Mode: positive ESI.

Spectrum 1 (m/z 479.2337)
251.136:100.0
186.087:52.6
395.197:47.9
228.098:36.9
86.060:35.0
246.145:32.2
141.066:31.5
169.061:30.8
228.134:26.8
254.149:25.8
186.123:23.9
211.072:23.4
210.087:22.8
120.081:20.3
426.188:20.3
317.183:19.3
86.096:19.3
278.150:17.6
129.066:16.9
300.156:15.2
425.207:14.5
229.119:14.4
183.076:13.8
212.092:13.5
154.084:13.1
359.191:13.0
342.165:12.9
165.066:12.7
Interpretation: Mass differences fit C6H10O5 to 317.183. Small ions: 120.081 C8H10N+, 86.096 C5H12N+, 86.060 C4H8NO+. Commonly read as 120.081 (phenylalanine immonium), 86.096 (leucine or isoleucine immonium), though other structures fit. tR 69 s.

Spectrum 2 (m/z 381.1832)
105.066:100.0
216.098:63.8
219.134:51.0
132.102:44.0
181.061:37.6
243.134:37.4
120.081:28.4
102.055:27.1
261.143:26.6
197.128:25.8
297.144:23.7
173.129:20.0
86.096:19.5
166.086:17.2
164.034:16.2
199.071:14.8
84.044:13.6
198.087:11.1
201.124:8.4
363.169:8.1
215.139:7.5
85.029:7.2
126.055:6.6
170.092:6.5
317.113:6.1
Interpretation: C15H29N2O9+; most likely C15H28N2O9 as [M+H]+. No structure assigned. A better scan would help confirm this. Confidence 0.79. tR 69 s.
Peak assignments: 297.144 C14H21N2O5+ (CH8O4 lost) | 261.143 C11H21N2O5+ | 243.134 C11H19N2O4+ | 219.134 C9H19N2O4+ | 215.139 C10H19N2O3+ | 201.124 C9H17N2O3+ | 199.071 C8H11N2O4+ | 198.087 C10H14O4+• | 197.128 C10H17N2O2+ | 181.061 C8H9N2O3+ | 173.129 C8H17N2O2+ | 166.086 C9H12NO2+ | 164.034 C8H6NO3+ | 132.102 C6H14NO2+ | 126.055 C6H8NO2+ | 120.081 C8H10N+ | 105.066 C3H9N2O2+ | 102.055 C4H8NO2+ | 86.096 C5H12N+ | 85.029 C4H5O2+ | 84.044 C4H6NO+

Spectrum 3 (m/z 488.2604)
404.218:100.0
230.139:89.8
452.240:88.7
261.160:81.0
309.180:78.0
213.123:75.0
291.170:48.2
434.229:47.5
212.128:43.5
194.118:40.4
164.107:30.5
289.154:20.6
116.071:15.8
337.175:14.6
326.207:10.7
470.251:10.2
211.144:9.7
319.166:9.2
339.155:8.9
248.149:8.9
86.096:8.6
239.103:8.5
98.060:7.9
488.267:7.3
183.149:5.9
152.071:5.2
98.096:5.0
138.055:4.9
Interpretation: C22H38N3O9+; most likely C22H37N3O9 as [M+H]+. No structure assigned. Confidence 0.85. tR 67 s.
Peak assignments: 470.251 C22H36N3O8+ (H2O lost) | 452.240 C22H34N3O7+ (2 H2O lost) | 434.229 C22H32N3O6+ (3 H2O lost) | 404.218 C21H30N3O5+ (CH8O4 lost) | 339.155 C16H23N2O6+ | 337.175 C17H25N2O5+ | 326.207 C16H28N3O4+ | 309.180 C16H25N2O4+ | 291.170 C16H23N2O3+ | 261.160 C15H21N2O2+ | 248.149 C11H22NO5+ | 239.103 C11H15N2O4+ | 230.139 C11H20NO4+ | 213.123 C10H17N2O3+ | 212.128 C11H18NO3+ | 211.144 C11H19N2O2+ | 194.118 C11H16NO2+ | 183.149 C10H19N2O+ | 164.107 C10H14NO+ | 152.071 C8H10NO2+ | 138.055 C7H8NO2+ | 116.071 C5H10NO2+ | 98.096 C6H12N+ | 98.060 C5H8NO+ | 86.096 C5H12N+
Structure candidates for C22H37N3O9 [M+H]+, most likely first: 9% CC(C)CC(NCC(=O)C(O)C(O)C(O)CO)C(=O)N1CCCC1C(=O)N1CCCC1C(=O)O (in silico) | 5% CCC(C)C(NCC(=O)C(O)C(O)C(O)CO)C(=O)N1CCCC1C(=O)N1CCCC1C(=O)O (in silico) | 86% something else

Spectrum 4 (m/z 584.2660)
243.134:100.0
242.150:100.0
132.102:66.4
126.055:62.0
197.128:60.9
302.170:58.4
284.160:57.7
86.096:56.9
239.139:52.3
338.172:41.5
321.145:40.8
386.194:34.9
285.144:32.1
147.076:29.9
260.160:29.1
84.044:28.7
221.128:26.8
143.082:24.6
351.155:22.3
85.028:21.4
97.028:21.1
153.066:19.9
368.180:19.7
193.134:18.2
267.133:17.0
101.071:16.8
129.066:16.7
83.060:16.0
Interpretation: Mass differences fit C12H20O10 to 260.160. Small ions: 101.071 C4H9N2O+, 86.096 C5H12N+, 85.028 C4H5O2+, 84.044 C4H6NO+, 83.060 C4H7N2+. Commonly read as 86.096 (leucine or isoleucine immonium), 84.044 (glutamate or glutamine fragment), though other structures fit. tR 68 s.

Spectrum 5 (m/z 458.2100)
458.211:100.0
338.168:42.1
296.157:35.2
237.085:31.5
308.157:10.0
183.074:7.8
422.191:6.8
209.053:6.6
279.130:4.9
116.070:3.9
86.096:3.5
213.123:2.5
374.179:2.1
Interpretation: Tentative composition C18H33N3NaO9+. Confidence 0.63. tR 68 s.
Peak assignments: 458.211 C18H33N3NaO9+ (precursor) | 338.168 C14H25N3NaO5+ | 308.157 C13H23N3NaO4+ | 296.157 C12H23N3NaO4+ | 279.130 C12H20N2NaO4+ | 237.085 C9H14N2NaO4+ | 213.123 C10H17N2O3+ | 209.053 C7H10N2NaO4+ | 183.074 C6H12N2NaO3+ | 116.070 C5H10NO2+ | 86.096 C5H12N+

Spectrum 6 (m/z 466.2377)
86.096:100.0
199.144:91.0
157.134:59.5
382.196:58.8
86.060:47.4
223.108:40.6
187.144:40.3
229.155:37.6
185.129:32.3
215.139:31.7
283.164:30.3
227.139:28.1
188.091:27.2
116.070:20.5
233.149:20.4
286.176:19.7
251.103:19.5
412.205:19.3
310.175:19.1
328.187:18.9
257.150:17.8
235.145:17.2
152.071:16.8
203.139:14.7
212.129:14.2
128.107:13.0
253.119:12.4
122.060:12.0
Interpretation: Mass differences fit 3 H2O to 412.205, C6H12O6 to 286.176. Small ions: 116.070 C5H10NO2+, 86.096 C5H12N+, 86.060 C4H8NO+. Commonly read as 86.096 (leucine or isoleucine immonium), though other structures fit. tR 69 s.

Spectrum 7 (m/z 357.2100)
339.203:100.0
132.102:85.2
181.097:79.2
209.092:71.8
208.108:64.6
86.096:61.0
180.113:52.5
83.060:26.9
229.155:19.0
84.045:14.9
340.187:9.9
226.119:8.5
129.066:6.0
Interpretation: Tentative composition C16H29N4O5+. Confidence 0.79. tR 70 s.
Peak assignments: 340.187 C16H26N3O5+ (NH3 lost) | 339.203 C16H27N4O4+ (H2O lost) | 229.155 C11H21N2O3+ | 226.119 C10H16N3O3+ | 209.092 C10H13N2O3+ | 208.108 C10H14N3O2+ | 181.097 C9H13N2O2+ | 180.113 C9H14N3O+ | 132.102 C6H14NO2+ | 129.066 C5H9N2O2+ | 86.096 C5H12N+ | 84.045 C4H6NO+ | 83.060 C4H7N2+

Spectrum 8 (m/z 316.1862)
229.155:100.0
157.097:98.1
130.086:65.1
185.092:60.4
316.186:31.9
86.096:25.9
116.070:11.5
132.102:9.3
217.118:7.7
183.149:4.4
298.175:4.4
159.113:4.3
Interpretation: C14H26N3O5+; most likely C14H25N3O5 as [M+H]+. No structure assigned. Confidence 0.99. tR 69 s.
Peak assignments: 316.186 C14H26N3O5+ (precursor) | 298.175 C14H24N3O4+ (H2O lost) | 229.155 C11H21N2O3+ (C3H5NO2 lost) | 217.118 C9H17N2O4+ (C5H9NO lost) | 185.092 C8H13N2O3+ | 183.149 C10H19N2O+ | 159.113 C7H15N2O2+ | 157.097 C7H13N2O2+ | 132.102 C6H14NO2+ | 130.086 C6H12NO2+ | 116.070 C5H10NO2+ | 86.096 C5H12N+
Structure candidates for C14H25N3O5 [M+H]+, most likely first: 30% Ser-Pro-Ile, CCC(C)C(NC(=O)C1CCCN1C(=O)C(N)CO)C(=O)O | 21% Ser-Pro-Leu, CC(C)CC(NC(=O)C1CCCN1C(=O)C(N)CO)C(=O)O | 49% something else

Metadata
Organism or sample type: Zea mays, Bacillus subtilis
Instrument: Q-Exactive
Study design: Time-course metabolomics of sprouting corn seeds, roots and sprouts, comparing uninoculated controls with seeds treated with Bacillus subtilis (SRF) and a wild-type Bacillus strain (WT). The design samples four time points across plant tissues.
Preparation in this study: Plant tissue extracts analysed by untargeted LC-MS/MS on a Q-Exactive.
Sample: time: time point T1; material: seed
Study: Corn Time Laps II
